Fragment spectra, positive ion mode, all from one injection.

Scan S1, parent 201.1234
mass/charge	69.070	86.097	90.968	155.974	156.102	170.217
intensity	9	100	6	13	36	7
label	C5H9+	C5H12N+	-	-	C8H14NO2+ (loss of CH3NO)	-
Result: Best ion formula, uncertain: C9H17N2O3+. Likely class: Carboxylic acids and derivatives. Estimated probability 0.85. Elutes at 2.3 min.
Candidates, with the chance of each: isoleucylserine, CCC(C)C(N)C(=O)NC(CO)C(=O)O as [M+H-H2O]+, p=0.09 | C=C(NC(=O)C(N)C(C)CC)C(=O)O as [M+H]+ (in silico), p=0.03 | not listed, p=0.88

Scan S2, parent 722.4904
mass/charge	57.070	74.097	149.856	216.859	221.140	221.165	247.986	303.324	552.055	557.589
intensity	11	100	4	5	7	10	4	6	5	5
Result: Fragments with one fitting formula: 74.097 C4H12N+, 57.070 C4H9+. No formula scored well. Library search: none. Elutes at 7.5 min.

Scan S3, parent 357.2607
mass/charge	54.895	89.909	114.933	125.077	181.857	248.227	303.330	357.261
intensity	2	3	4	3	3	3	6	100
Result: Ion formula C18H38NaO5+; adduct and structure open. Another ion of the same compound would help confirm this. Elutes at 5.9 min.

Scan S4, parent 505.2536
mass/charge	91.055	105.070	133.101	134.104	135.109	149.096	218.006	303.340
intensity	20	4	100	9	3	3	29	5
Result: Fragments with one fitting formula: 133.101 C10H13+, 91.055 C7H7+. Formula candidates: C22H43NaO9P+ (77% of fragment height); C26H37N2O8+ (77% of fragment height). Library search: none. Elutes at 6.2 min.

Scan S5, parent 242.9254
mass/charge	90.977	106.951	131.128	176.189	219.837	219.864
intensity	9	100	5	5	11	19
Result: Reads as inorganic or metal-containing ion. Estimated probability 0.65. Elutes at 8.1 min.

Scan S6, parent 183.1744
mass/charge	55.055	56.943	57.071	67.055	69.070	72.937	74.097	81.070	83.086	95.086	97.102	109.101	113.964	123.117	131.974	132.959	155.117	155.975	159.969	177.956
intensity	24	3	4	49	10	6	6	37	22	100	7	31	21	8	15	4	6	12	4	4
label	C4H7+	-	-	C5H7+	C5H9+	-	-	C6H9+	C6H11+	C7H11+ (loss of C5H12O)	C7H13+ (loss of C5H10O)	C8H13+ (loss of C4H10O)	-	C9H15+ (loss of C3H8O)	-	-	-	-	-	-
Result: Ion C12H23O+, likely [M+H]+ of C12H22O; structure open. Estimated probability 0.70. Elutes at 4.5 min.

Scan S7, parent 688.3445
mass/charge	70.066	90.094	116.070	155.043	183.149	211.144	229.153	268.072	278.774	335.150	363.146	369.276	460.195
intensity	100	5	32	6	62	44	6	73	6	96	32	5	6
label	C4H8N+	-	C5H10NO2+	-	C10H19N2O+	C11H19N2O2+	-	C14H10N3O3+	-	-	C20H19N4O3+	-	C20H26N7O6+
Result: Best ion formula, uncertain: C36H46N7O7+. Estimated probability 0.50. Elutes at 4.9 min.

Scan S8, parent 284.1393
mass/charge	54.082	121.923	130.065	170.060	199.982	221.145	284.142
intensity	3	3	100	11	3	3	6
label	-	-	C9H8N+	C11H8NO+	-	-	precursor
Result: [M+H]+ of C16H17N3O2; a weak lead is cyclo(L-Trp-L-Pro), O=C1NC(Cc2c[nH]c3ccccc23)C(=O)N2CCCC12 or something close to it. Estimated probability 0.56. Elutes at 2.9 min.
Candidates for C16H17N3O2 [M+H]+, with the chance of each: cyclo(L-Trp-L-Pro), O=C1NC(Cc2c[nH]c3ccccc23)C(=O)N2CCCC12, p=0.56 | O=C1NC(Cc2cc3ccccc3[nH]2)C(=O)N2CCCC12, p=0.04 | not listed, p=0.40

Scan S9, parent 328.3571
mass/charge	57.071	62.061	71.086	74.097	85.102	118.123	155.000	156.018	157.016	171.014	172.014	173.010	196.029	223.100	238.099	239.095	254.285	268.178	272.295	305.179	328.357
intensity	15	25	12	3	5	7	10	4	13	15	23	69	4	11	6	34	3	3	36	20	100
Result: Neutral losses: C4H8 to 272.295. Fragments with one fitting formula: 118.123 C6H16NO+, 85.102 C6H13+, 71.086 C5H11+. No formula scored well. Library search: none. Elutes at 5.8 min.

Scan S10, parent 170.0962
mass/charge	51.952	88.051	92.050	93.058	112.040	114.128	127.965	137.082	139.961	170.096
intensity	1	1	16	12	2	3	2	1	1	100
label	-	-	C6H6N+ (loss of C6H6)	C6H7N+•	-	-	-	-	-	precursor
Result: Ion formula C12H12N+; adduct and structure open. Likely class: Benzene and substituted derivatives. This scan alone may not settle the call. Estimated probability 0.98. Elutes at 6.4 min.

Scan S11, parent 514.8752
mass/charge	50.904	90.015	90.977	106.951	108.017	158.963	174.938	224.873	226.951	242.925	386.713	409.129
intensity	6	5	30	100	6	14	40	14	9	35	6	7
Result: Reads as inorganic or metal-containing ion. Estimated probability 0.80. Elutes at 8.0 min.

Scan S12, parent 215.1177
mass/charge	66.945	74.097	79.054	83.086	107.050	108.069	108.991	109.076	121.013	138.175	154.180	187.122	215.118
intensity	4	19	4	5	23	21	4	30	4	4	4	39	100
label	-	-	C6H7+	C6H11+	C7H7O+	C6H8N2+•	-	C6H9N2+	-	-	-	-	precursor
Result: Ion C13H15N2O+, likely [M+H]+ of C13H14N2O; structure open. Estimated probability 0.91. Elutes at 3.2 min.
Candidates for C13H14N2O [M+H]+, with the chance of each: 2-[(4-aminoanilino)methyl]phenol, Nc1ccc(NCc2ccccc2O)cc1, p=0.21 | 4-[(4-aminoanilino)methyl]phenol, Nc1ccc(NCc2ccc(O)cc2)cc1, p=0.04 | not listed, p=0.75

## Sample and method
Source: Bacillus subtilis
Instrument: Q Exactive HF
Preparation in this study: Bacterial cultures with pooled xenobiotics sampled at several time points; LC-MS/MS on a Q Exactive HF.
Treatment: control (no xenobiotics)
Time: time point 4
Method: Q Exactive HF
Project: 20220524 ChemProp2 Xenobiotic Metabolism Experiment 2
